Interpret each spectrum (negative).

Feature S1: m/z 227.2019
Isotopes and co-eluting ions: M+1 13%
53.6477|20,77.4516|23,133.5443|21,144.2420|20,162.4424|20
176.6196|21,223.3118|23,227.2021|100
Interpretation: Composition C14H27O2-; not identified further. A better scan would help confirm this. Much of the strong signal is not assigned to this ion. It comes off at 7.0 min. Collision energy 77.

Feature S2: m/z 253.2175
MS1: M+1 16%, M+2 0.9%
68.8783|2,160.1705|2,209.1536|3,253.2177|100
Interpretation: Tentative composition C16H29O2-. Possibly formed in the source. It comes off at 7.0 min. Collision energy 77.

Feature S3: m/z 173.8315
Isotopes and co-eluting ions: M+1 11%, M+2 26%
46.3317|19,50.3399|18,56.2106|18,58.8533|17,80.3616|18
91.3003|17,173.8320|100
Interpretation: Reads as inorganic or metal-containing ion. A better scan would help confirm this. It comes off at 7.0 min. Collision energy 77.

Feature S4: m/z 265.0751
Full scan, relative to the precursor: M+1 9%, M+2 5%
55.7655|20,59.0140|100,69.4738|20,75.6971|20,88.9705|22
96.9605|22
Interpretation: Ion C10H17O6S-, likely [M-H]- of C10H18O6S; structure open. It comes off at 7.0 min. Collision energy 77.
Peak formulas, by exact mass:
  96.9605 = HO4S- (loss of C10H16O2)
  88.9705 = C2HO2S- (loss of C8H16O4)
  59.0140 = C2H3O2-

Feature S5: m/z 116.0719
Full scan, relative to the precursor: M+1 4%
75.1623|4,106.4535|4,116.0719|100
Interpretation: Composition C5H10NO2-; not identified further. A better scan would help confirm this. It comes off at 7.0 min. Collision energy 77.

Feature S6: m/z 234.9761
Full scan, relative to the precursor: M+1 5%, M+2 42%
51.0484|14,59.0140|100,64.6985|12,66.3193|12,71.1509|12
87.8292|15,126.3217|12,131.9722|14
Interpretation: Reads as inorganic or metal-containing ion. A better scan would help confirm this. It comes off at 7.0 min. Collision energy 77.

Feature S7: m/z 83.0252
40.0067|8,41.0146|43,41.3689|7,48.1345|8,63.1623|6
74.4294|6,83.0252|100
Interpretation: Ion C3H3N2O-, likely [M-H]- of C3H4N2O; structure open. It comes off at 7.0 min. Collision energy 77.
Possible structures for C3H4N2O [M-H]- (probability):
  N-cyanoacetamide, CC(=O)NC#N (45%)
  none of these (55%)

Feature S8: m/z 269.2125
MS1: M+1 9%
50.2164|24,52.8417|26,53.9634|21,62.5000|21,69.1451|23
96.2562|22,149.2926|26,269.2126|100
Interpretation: Tentative composition C16H29O3-. A better scan would help confirm this. It comes off at 7.0 min. Collision energy 77.

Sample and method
Organism or sample type: Escherichia coli
Mass spectrometer: Thermo Orbitrap Exploris 240
Sample: time: 2 h; strain: clinical isolate; material: bacterial cell pellet; dose: 4x MIC
Title: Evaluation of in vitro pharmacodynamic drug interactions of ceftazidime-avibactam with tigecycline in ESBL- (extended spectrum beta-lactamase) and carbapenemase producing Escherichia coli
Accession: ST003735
